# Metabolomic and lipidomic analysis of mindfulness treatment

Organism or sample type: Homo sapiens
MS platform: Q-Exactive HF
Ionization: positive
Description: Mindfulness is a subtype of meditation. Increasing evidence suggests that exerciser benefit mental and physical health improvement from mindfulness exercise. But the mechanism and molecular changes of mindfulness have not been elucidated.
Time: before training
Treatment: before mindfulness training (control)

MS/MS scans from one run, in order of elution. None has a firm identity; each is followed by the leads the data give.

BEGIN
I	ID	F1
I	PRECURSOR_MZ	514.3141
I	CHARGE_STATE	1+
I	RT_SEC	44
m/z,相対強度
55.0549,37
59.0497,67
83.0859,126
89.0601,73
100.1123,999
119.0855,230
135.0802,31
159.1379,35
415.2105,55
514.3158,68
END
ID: Ion formula probably C30H44NO6+. Estimated probability 0.81.
Assigned peaks: 59.0497: C3H7O+ | 83.0859: C6H11+ | 100.1123: C6H14N+ | 119.0855: C9H11+ | 415.2105: C24H31O6+ (C6H13N lost) | 514.3158: C30H44NO6+ precursor

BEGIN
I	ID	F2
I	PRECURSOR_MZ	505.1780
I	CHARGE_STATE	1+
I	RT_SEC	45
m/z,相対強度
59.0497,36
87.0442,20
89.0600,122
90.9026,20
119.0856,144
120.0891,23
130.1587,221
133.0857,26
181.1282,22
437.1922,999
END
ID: Small ions: 130.1587 C8H20N+, 119.0856 C9H11+, 89.0600 C4H9O2+. Ranked ion formulas (unconfirmed): C22H30N2NaO10+, score 0.22. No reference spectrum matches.

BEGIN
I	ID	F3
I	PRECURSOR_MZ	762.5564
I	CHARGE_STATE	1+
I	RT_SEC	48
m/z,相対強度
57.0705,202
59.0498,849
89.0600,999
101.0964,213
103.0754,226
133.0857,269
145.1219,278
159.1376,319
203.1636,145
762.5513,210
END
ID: Ion formula probably C37H80NO14+. Likely class: Organooxygen compounds. Estimated probability 0.84.
Assigned peaks: 57.0705: C4H9+ | 59.0498: C3H7O+ | 89.0600: C4H9O2+ | 101.0964: C6H13O+ | 103.0754: C5H11O2+ | 133.0857: C6H13O3+ | 145.1219: C8H17O2+ | 159.1376: C9H19O2+ | 203.1636: C11H23O3+ | 762.5513: C37H80NO14+ precursor

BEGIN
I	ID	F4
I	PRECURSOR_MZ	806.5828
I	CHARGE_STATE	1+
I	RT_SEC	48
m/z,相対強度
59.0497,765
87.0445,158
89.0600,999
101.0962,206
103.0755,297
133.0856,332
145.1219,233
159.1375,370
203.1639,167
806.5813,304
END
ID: C39H84NO15+; most likely C39H80O15 as [M+NH4]+. No structure assigned. Likely class: Organooxygen compounds. Estimated probability 0.77.
Assigned peaks: 59.0497: C3H7O+ | 87.0445: C4H7O2+ | 89.0600: C4H9O2+ | 101.0962: C6H13O+ | 103.0755: C5H11O2+ | 133.0856: C6H13O3+ | 145.1219: C8H17O2+ | 159.1375: C9H19O2+ | 203.1639: C11H23O3+ | 806.5813: C39H84NO15+ precursor

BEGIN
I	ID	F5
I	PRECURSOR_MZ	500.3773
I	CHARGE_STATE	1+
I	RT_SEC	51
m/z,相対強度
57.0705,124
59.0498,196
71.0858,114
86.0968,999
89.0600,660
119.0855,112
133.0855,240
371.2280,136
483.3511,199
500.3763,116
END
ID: Neutral losses: NH3 to 483.3511. Small ions: 119.0855 C9H11+, 89.0600 C4H9O2+, 86.0968 C5H12N+, 71.0858 C5H11+, 59.0498 C3H7O+, 57.0705 C4H9+. No formula scored well. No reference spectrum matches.

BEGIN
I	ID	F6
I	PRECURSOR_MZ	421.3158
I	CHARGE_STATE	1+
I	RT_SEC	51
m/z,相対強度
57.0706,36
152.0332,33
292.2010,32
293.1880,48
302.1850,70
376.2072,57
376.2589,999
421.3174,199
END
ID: Neutral losses: C2H7N to 376.2589. Ranked ion formulas (unconfirmed): C23H41N4O3+, score 0.31. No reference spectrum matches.

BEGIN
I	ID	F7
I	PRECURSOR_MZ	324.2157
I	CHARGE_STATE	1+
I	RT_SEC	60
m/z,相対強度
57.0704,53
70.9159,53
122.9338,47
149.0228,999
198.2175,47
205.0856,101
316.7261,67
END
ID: Tentatively 2-O-(3-methylbutyl) 1-O-pentyl benzene-1,2-dicarboxylate, CCCCCOC(=O)c1ccccc1C(=O)OCCC(C)C or a related isomer (C18H26O4, [M+NH4]+). Likely class: Benzene and substituted derivatives. Estimated probability 0.50.
Assigned peaks: 57.0704: C4H9+ | 149.0228: C8H5O3+

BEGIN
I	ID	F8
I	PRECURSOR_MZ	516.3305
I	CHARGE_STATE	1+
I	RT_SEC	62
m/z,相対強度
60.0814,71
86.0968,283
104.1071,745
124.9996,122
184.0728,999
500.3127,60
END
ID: Ranked ion formulas (unconfirmed): C30H46NO6+, score 0.82. If C30H46NO6+: fragment formulas: 104.1071 C5H14NO+, 86.0968 C5H12N+, 60.0814 C3H10N+. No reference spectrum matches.
